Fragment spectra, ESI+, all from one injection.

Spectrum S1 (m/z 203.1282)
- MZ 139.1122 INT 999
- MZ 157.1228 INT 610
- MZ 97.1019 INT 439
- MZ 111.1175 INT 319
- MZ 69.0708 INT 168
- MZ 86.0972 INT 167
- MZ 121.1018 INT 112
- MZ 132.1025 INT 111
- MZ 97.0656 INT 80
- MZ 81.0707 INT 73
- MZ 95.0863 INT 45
Precursor loses CH2O2 to 157.1228, CH2O2 + H2O to 139.1122. Low-mass fragments fit 111.1175 C8H15+, 97.1019 C7H13+, 97.0656 C6H9O+, 86.0972 C5H12N+, 81.0707 C6H9+, 69.0708 C5H9+. RT = 836 s

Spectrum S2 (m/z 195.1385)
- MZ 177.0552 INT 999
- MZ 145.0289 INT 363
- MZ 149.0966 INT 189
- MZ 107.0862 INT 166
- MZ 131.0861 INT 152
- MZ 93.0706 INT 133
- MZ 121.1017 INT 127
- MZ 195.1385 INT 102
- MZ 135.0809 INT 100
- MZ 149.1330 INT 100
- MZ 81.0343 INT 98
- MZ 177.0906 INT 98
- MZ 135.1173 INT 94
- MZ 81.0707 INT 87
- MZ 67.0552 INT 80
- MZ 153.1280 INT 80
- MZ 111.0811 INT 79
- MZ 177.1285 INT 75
The ion is C12H19O2+. Some main peaks are unassigned, so the spectrum may be mixed. RT = 835 s

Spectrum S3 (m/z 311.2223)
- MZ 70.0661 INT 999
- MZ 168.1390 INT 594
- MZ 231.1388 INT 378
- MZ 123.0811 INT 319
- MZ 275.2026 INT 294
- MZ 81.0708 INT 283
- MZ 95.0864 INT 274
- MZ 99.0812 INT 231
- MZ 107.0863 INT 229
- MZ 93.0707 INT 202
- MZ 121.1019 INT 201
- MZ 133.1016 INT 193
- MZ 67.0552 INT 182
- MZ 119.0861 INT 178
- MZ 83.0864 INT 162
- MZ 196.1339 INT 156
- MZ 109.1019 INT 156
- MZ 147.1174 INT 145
Precursor loses 2 H2O to 275.2026. Low-mass fragments fit 147.1174 C11H15+, 133.1016 C10H13+, 123.0811 C8H11O+, 121.1019 C9H13+, 119.0861 C9H11+, 109.1019 C8H13+, 107.0863 C8H11+, 99.0812 C6H11O+, 95.0864 C7H11+, 93.0707 C7H9+, 83.0864 C6H11+, 81.0708 C6H9+, 70.0661 C4H8N+, 67.0552 C5H7+. RT = 836 s

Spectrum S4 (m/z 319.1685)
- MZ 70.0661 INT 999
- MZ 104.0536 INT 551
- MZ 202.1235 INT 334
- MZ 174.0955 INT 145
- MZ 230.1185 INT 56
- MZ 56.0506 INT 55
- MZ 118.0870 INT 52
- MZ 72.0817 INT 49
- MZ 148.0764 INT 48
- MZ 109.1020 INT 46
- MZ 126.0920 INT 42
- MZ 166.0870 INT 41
Low-mass fragments fit 118.0870 C5H12NO2+, 70.0661 C4H8N+, 56.0506 C3H6N+. Ranked ion formulas (unconfirmed): C14H27N2O4S+ (score 0.09, explains 87%). RT = 830 s

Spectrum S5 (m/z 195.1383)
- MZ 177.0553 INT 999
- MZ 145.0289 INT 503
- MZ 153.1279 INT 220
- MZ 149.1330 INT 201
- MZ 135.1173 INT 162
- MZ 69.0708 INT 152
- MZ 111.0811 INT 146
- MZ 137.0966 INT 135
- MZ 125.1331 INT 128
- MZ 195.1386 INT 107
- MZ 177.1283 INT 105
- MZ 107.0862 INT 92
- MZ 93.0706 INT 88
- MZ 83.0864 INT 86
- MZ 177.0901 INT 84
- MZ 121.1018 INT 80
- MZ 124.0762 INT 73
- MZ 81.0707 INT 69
The ion is C12H19O2+. Some main peaks are unassigned, so the spectrum may be mixed. RT = 819 s

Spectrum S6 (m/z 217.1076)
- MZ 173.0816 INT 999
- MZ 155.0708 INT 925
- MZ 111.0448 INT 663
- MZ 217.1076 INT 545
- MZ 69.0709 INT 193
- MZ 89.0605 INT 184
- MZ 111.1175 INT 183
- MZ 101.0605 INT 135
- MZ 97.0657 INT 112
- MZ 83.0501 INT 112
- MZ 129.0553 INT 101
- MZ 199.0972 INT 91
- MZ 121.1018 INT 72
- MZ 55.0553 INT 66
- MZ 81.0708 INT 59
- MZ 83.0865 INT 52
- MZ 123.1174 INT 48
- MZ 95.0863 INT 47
[M+H]+ of C10H16O5; best candidate, uncertain: Lactone G (AA-DEG), O=C1CCCCC(=O)OCCOCCO1. (p = 0.64). RT = 830 s.
Annotated peaks: 55.0553 C4H7+ (loss of C6H10O5) | 69.0709 C5H9+ (loss of C5H8O5) | 81.0708 C6H9+ (loss of C4H8O5) | 83.0501 C5H7O+ (loss of C5H10O4) | 83.0865 C6H11+ (loss of C4H6O5) | 89.0605 C4H9O2+ (loss of C6H8O3) | 95.0863 C7H11+ (loss of C3H6O5) | 97.0657 C6H9O+ (loss of C4H8O4) | 101.0605 C5H9O2+ (loss of C5H8O3) | 111.0448 C6H7O2+ (loss of C4H10O3) | 111.1175 C8H15+ (loss of C2H2O5) | 121.1018 C9H13+ (loss of CH4O5) | 129.0553 C6H9O3+ (loss of C4H8O2) | 155.0708 C8H11O3+ (loss of C2H6O2) | 173.0816 C8H13O4+ (loss of C2H4O) | 199.0972 C10H15O4+ (loss of H2O) | 217.1076 C10H17O5+ (precursor)
Chance of each structure: Lactone G (AA-DEG), O=C1CCCCC(=O)OCCOCCO1 as [M+H]+ 64% | bis(2-hydroxyethyl) hexanedioate, O=C(CCCCC(=O)OCCO)OCCO as [M+H-H2O]+ 7% | 6-[2-(2-hydroxyethoxy)ethoxy]-6-oxohexanoic acid, O=C(O)CCCCC(=O)OCCOCCO as [M+H-H2O]+ 6% | something else 23%

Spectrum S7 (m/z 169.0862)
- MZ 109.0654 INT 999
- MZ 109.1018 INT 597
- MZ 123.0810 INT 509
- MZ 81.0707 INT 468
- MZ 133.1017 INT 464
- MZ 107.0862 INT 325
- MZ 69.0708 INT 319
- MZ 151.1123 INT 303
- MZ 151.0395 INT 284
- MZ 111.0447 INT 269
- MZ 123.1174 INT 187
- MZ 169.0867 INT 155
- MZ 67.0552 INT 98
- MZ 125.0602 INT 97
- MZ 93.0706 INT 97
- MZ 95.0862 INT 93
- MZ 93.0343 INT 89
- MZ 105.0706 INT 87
C9H13O3+; most likely C9H12O3 as [M+H]+. No structure assigned. (p = 0.84). RT = 822 s.
Annotated peaks: 67.0552 C5H7+ (loss of C4H6O3) | 69.0708 C5H9+ (loss of C4H4O3) | 81.0707 C6H9+ (loss of C3H4O3) | 93.0343 C6H5O+ (loss of C3H8O2) | 93.0706 C7H9+ (loss of C2H4O3) | 95.0862 C7H11+ (loss of C2H2O3) | 105.0706 C8H9+ (loss of CH2O2 + H2O) | 107.0862 C8H11+ (loss of CH2O3) | 109.0654 C7H9O+ (loss of C2H4O2) | 111.0447 C6H7O2+ (loss of C3H6O) | 123.0810 C8H11O+ (loss of CH2O2) | 125.0602 C7H9O2+ (loss of C2H4O) | 169.0867 C9H13O3+ (precursor)

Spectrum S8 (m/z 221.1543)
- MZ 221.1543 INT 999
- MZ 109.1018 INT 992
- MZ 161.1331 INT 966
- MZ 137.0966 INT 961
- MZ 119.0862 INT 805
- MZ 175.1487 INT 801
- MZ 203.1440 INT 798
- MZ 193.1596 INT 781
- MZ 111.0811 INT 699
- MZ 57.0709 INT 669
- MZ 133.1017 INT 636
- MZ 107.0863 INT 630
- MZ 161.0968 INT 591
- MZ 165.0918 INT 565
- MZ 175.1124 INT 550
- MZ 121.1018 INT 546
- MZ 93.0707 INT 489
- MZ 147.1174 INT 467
Possibly a dimer of the ion at 111.0811. Precursor loses H2O to 203.1440, CO to 193.1596, CH2O2 to 175.1487, C2H4O2 to 161.1331. Low-mass fragments fit 161.1331 C12H17+, 147.1174 C11H15+, 133.1017 C10H13+, 121.1018 C9H13+, 119.0862 C9H11+, 111.0811 C7H11O+, 109.1018 C8H13+, 107.0863 C8H11+, 93.0707 C7H9+, 57.0709 C4H9+. RT = 832 s

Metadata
Organism or sample type: Mus musculus
Mass spectrometer: Q-Exactive
Study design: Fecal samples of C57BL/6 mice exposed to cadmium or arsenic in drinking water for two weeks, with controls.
Sample: time: 2 weeks exposure; method: nanoLC Q-Exactive positive DDA; strain: C57BL/6; medium: drinking water; material: feces
Title: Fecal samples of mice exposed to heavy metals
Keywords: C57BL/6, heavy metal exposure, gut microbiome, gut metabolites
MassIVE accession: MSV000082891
